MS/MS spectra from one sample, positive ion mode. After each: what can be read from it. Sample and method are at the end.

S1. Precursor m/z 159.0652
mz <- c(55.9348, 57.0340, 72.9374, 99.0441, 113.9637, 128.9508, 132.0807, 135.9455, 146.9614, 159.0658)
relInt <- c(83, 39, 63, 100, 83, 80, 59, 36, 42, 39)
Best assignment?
Best ion formula, uncertain: C7H11O4+. Some main peaks are unassigned, so the spectrum may be mixed. Retention 0.9 min.

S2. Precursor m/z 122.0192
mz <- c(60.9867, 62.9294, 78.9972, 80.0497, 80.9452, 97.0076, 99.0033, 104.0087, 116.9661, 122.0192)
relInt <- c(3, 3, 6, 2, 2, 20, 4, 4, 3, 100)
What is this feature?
Mass differences fit H2O to 104.0087. No confident formula. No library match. Retention 0.9 min.

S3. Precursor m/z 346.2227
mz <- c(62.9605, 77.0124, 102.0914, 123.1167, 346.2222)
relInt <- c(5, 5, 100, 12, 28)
ion <- c(NA, NA, "C5H12NO+", "C9H15+", "C17H32NO6+ precursor")
Best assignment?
Best ion formula, uncertain: C17H32NO6+. This scan alone may not settle the call. Confidence 0.71. Retention 1.0 min.

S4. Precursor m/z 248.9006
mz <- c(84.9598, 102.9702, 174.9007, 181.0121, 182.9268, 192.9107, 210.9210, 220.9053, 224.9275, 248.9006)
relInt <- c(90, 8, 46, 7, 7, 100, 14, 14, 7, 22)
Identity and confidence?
Reads as inorganic or metal-containing ion. Confidence 0.80. Retention 1.1 min.

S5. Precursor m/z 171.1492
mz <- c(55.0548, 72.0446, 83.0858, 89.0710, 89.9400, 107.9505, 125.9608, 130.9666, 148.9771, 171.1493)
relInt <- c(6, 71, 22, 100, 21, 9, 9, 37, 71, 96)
ion <- c("C4H7+", "C3H6NO+", "C6H11+", "C3H9N2O+", NA, NA, NA, NA, NA, "C9H19N2O+ precursor")
Identity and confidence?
[M+H]+ of C9H18N2O; best candidate, uncertain: 3-Cyclohexyl-1,1-dimethylurea, CN(C)C(=O)NC1CCCCC1. Confidence 0.60. Retention 1.1 min.
Structure candidates for C9H18N2O [M+H]+, most likely first: 0.60 3-Cyclohexyl-1,1-dimethylurea, CN(C)C(=O)NC1CCCCC1 | 0.40 none of these

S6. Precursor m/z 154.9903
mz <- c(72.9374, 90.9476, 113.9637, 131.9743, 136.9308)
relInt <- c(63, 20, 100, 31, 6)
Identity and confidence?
Reads as inorganic or metal-containing ion. Confidence 0.80. Retention 1.1 min.

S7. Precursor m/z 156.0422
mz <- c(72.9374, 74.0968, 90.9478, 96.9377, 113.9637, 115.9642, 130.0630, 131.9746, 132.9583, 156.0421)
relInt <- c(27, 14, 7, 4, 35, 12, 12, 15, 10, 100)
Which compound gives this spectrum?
Reads as inorganic or metal-containing ion. This scan alone may not settle the call. Confidence 0.78. Retention 1.2 min.

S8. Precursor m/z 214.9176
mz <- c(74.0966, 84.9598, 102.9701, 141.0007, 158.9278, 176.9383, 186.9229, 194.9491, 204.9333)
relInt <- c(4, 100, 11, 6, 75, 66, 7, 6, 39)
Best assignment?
Reads as inorganic or metal-containing ion. Confidence 0.80. Retention 1.2 min.

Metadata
Source: Mus musculus
Instrument: Q Exactive
Preparation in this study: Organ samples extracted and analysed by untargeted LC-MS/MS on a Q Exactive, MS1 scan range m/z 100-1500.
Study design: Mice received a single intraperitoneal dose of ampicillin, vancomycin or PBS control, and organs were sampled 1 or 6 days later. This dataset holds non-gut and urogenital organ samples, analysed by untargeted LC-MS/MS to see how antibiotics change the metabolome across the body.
Sex: female
Material: brain
Dataset: ABX 3D Mouse Plates 22-28
Repository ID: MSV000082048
